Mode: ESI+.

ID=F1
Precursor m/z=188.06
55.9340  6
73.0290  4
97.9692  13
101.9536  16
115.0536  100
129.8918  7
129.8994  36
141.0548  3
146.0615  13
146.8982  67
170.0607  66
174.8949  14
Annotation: Likely inorganic or metal-containing ion. This scan alone may not settle the call. Estimated probability 0.78. RT = 590 s

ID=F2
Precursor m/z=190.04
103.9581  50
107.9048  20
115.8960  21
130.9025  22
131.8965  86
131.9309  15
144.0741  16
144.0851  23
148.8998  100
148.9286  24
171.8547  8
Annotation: Likely inorganic or metal-containing ion. Estimated probability 0.80. RT = 590 s

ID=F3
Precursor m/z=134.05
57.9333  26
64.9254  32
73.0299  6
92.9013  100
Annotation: Likely inorganic or metal-containing ion. Estimated probability 0.80. RT = 590 s

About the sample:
Sample origin: Mus musculus
Instrument: ABI Sciex 5600 TripleTOF
Study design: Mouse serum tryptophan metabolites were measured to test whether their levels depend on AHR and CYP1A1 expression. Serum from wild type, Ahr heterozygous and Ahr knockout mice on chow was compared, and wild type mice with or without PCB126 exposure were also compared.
Run details: genotype: wild type; treatment: untreated control; material: serum; chromatography: Reversed phase; ACQUITY UPLC BEH C18 (100 x 2.1mm,1.7um)
Study: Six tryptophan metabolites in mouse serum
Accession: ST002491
